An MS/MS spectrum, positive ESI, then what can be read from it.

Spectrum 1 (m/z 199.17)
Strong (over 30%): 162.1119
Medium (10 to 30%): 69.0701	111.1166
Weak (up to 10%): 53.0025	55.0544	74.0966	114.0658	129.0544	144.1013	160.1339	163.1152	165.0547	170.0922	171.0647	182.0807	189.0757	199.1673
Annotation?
Small ions: 111.1166 C8H15+, 69.0701 C5H9+. Observed at 676 s.

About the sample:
Sample origin: Homo sapiens
Instrument: Q Exactive
Extract: chloroform/methanol/water (1:3:1)
Method: pHILIC, Q Exactive, positive mode MS/MS
Clinical group: resistant hypertension patients
Smoking: ExSmoker
Material: urine
Dataset: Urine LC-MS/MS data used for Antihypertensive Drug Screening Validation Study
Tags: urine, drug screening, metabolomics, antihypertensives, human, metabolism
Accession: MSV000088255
